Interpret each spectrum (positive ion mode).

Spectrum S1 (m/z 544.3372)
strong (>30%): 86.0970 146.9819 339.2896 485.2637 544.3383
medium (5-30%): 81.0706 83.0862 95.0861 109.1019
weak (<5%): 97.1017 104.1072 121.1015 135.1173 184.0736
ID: Probably LPC 18:1, C26H52NO7P, as [M+Na]+. Elutes at 365 s.
Peaks:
  m/z 81.0706 C6H9+
  m/z 83.0862 C6H11+
  m/z 86.0970 C5H12N+
  m/z 95.0861 C7H11+
  m/z 97.1017 C7H13+
  m/z 104.1072 C5H14NO+
  m/z 109.1019 C8H13+
  m/z 146.9819 C2H5NaO4P+
  m/z 339.2896 C21H39O3+
  m/z 485.2637 C23H43NaO7P+
  m/z 544.3383 C26H52NNaO7P+ (precursor)

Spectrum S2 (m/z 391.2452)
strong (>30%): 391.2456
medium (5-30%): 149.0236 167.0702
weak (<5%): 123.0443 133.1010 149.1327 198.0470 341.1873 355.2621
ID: Likely formula C21H36O5 ([M+Na]+, ion C21H36NaO5+). Elutes at 367 s.
Peaks:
  m/z 123.0443 C7H7O2+
  m/z 133.1010 C10H13+
  m/z 149.0236 C8H5O3+
  m/z 149.1327 C11H17+
  m/z 167.0702 C9H11O3+
  m/z 391.2456 C21H36NaO5+ (precursor)

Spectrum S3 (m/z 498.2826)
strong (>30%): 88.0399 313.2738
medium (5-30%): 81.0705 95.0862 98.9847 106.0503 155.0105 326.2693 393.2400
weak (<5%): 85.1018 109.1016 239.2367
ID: Tentatively the lipid LPS 16:0 (C22H44NO9P, [M+H]+). Elutes at 406 s.
Peaks:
  m/z 81.0705 C6H9+
  m/z 85.1018 C6H13+
  m/z 88.0399 C3H6NO2+
  m/z 95.0862 C7H11+
  m/z 98.9847 H4O4P+
  m/z 106.0503 C3H8NO3+
  m/z 109.1016 C8H13+
  m/z 155.0105 C3H8O5P+
  m/z 239.2367 C16H31O+
  m/z 313.2738 C19H37O3+
  m/z 326.2693 C19H36NO3+
  m/z 393.2400 C19H38O6P+

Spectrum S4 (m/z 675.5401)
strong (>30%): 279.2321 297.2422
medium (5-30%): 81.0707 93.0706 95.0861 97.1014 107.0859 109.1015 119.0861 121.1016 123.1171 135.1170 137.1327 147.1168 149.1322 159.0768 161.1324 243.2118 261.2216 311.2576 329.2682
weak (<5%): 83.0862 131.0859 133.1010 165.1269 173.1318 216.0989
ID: Low-mass fragments fit 161.1324 C12H17+, 159.0768 C6H11N2O3+, 147.1168 C11H15+, 137.1327 C10H17+, 123.1171 C9H15+, 119.0861 C9H11+, 109.1015 C8H13+, 107.0859 C8H11+, 97.1014 C7H13+, 95.0861 C7H11+. No confident formula. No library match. Elutes at 408 s.

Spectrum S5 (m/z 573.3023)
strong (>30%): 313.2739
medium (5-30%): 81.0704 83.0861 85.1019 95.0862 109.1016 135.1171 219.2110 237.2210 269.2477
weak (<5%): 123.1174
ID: Ion formula probably C25H50O12P+. This ion alone may not settle the call. Elutes at 422 s.
Peaks:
  m/z 81.0704 C6H9+
  m/z 83.0861 C6H11+
  m/z 85.1019 C6H13+
  m/z 95.0862 C7H11+
  m/z 109.1016 C8H13+
  m/z 123.1174 C9H15+
  m/z 219.2110 C16H27+
  m/z 237.2210 C16H29O+
  m/z 269.2477 C17H33O2+
  m/z 313.2739 C19H37O3+

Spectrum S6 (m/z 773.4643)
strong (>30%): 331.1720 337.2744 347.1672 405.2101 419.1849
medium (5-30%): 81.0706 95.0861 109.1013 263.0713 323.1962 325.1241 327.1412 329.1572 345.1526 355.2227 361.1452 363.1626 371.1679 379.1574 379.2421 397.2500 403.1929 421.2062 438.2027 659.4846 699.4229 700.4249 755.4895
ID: Low-mass fragments fit 109.1013 C8H13+, 95.0861 C7H11+. No confident formula. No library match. Elutes at 423 s.

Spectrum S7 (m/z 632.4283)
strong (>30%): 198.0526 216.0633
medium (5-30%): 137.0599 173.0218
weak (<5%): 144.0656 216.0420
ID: Formula candidates: C33H63NO8P+ (87% of fragment height); C38H59NNaO5+ (87% of fragment height). If right, neutral C33H62NO8P, [M+H]+. Under C33H63NO8P+: assigned ions: 216.0633 C5H15NO6P+, 216.0420 C8H11NO4P+, 198.0526 C5H13NO5P+, 173.0218 C3H10O6P+, 144.0656 C6H10NO3+, 137.0599 C8H9O2+. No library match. Elutes at 443 s.

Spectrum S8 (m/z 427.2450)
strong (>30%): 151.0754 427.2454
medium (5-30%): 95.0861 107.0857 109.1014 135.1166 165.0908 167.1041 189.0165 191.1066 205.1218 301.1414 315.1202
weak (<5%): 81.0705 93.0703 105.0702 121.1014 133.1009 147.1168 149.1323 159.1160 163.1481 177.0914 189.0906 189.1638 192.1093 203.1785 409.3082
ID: Ion formula probably C24H36NaO5+. This spectrum alone may not be enough to confirm it. Elutes at 443 s.
Peaks:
  m/z 81.0705 C6H9+
  m/z 93.0703 C7H9+
  m/z 95.0861 C7H11+
  m/z 105.0702 C8H9+
  m/z 107.0857 C8H11+
  m/z 109.1014 C8H13+
  m/z 133.1009 C10H13+
  m/z 147.1168 C11H15+
  m/z 149.1323 C11H17+
  m/z 151.0754 C9H11O2+
  m/z 163.1481 C12H19+
  m/z 165.0908 C10H13O2+
  m/z 167.1041 C8H16NaO2+
  m/z 177.0914 C11H13O2+
  m/z 189.0165 C8H6NaO4+
  m/z 189.0906 C12H13O2+
  m/z 189.1638 C14H21+
  m/z 191.1066 C12H15O2+
  m/z 301.1414 C16H22NaO4+
  m/z 315.1202 C16H20NaO5+
  m/z 427.2454 C24H36NaO5+ (precursor)

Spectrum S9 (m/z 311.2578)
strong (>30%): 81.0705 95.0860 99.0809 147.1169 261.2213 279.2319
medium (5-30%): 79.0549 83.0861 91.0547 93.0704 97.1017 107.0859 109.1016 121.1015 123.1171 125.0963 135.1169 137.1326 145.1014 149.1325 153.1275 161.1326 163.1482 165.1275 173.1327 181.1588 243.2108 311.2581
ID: Tentatively the lipid FA 18:2;O methyl ester (C19H34O3, [M+H]+). Elutes at 450 s.
Peaks:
  m/z 79.0549 C6H7+
  m/z 81.0705 C6H9+
  m/z 83.0861 C6H11+
  m/z 91.0547 C7H7+
  m/z 93.0704 C7H9+
  m/z 95.0860 C7H11+
  m/z 97.1017 C7H13+
  m/z 99.0809 C6H11O+
  m/z 107.0859 C8H11+
  m/z 109.1016 C8H13+
  m/z 123.1171 C9H15+
  m/z 125.0963 C8H13O+
  m/z 137.1326 C10H17+
  m/z 145.1014 C11H13+
  m/z 147.1169 C11H15+
  m/z 149.1325 C11H17+
  m/z 153.1275 C10H17O+
  m/z 161.1326 C12H17+
  m/z 163.1482 C12H19+
  m/z 165.1275 C11H17O+
  m/z 181.1588 C12H21O+
  m/z 243.2108 C18H27+
  m/z 261.2213 C18H29O+
  m/z 279.2319 C18H31O2+
  m/z 311.2581 C19H35O3+ (precursor)

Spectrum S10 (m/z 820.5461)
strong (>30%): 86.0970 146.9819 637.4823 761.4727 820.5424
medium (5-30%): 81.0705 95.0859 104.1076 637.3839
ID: Likely formula C44H80NO9P ([M+Na]+, ion C44H80NNaO9P+). Elutes at 464 s.
Peaks:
  m/z 81.0705 C6H9+
  m/z 86.0970 C5H12N+
  m/z 95.0859 C7H11+
  m/z 104.1076 C5H14NO+
  m/z 146.9819 C2H5NaO4P+
  m/z 637.3839 C33H59NaO8P+
  m/z 761.4727 C41H71NaO9P+
  m/z 820.5424 C44H80NNaO9P+ (precursor)

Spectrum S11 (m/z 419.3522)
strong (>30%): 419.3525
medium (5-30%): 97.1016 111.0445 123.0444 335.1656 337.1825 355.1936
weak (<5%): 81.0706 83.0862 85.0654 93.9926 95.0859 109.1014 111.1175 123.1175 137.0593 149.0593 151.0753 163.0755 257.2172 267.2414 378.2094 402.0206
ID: Likely formula C27H46O3 ([M+H]+, ion C27H47O3+). Elutes at 476 s.
Ranked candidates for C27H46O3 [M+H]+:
  0.14 1-(3,5-dihydroxyphenyl)henicosan-2-one, CCCCCCCCCCCCCCCCCCCC(=O)Cc1cc(O)cc(O)c1
  0.86 something else
Peaks:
  m/z 81.0706 C6H9+
  m/z 83.0862 C6H11+
  m/z 85.0654 C5H9O+
  m/z 95.0859 C7H11+
  m/z 97.1016 C7H13+
  m/z 109.1014 C8H13+
  m/z 111.0445 C6H7O2+
  m/z 111.1175 C8H15+
  m/z 123.0444 C7H7O2+
  m/z 123.1175 C9H15+
  m/z 137.0593 C8H9O2+
  m/z 149.0593 C9H9O2+
  m/z 151.0753 C9H11O2+
  m/z 163.0755 C10H11O2+
  m/z 419.3525 C27H47O3+ (precursor)

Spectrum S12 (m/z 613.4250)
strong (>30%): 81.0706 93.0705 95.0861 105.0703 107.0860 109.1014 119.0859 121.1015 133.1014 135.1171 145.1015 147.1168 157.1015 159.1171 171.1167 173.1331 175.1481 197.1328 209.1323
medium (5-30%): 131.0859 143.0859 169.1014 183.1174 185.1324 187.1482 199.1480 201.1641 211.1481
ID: Ion formula probably C41H57O4+. Elutes at 500 s.
Peaks:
  m/z 81.0706 C6H9+
  m/z 93.0705 C7H9+
  m/z 95.0861 C7H11+
  m/z 105.0703 C8H9+
  m/z 107.0860 C8H11+
  m/z 109.1014 C8H13+
  m/z 119.0859 C9H11+
  m/z 131.0859 C10H11+
  m/z 133.1014 C10H13+
  m/z 143.0859 C11H11+
  m/z 145.1015 C11H13+
  m/z 147.1168 C11H15+
  m/z 157.1015 C12H13+
  m/z 159.1171 C12H15+
  m/z 169.1014 C13H13+
  m/z 171.1167 C13H15+
  m/z 173.1331 C13H17+
  m/z 175.1481 C13H19+
  m/z 183.1174 C14H15+
  m/z 185.1324 C14H17+
  m/z 187.1482 C14H19+
  m/z 197.1328 C15H17+
  m/z 199.1480 C15H19+
  m/z 201.1641 C15H21+
  m/z 209.1323 C16H17+
  m/z 211.1481 C16H19+

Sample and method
Organism or sample type: Mus musculus
MS platform: Q Exactive
Preparation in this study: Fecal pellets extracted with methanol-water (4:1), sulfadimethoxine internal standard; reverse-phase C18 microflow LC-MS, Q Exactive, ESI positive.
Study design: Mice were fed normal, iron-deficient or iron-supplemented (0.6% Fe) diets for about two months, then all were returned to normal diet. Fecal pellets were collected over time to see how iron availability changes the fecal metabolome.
Sample metadata: treatment: iron-deficient diet; extract: methanol-water (4:1); method: C18 reverse phase, ESI positive, Q Exactive, microflow; health: healthy; time: day 0; material: feces
Project: 09182020 Mouse diet study microflow
Repository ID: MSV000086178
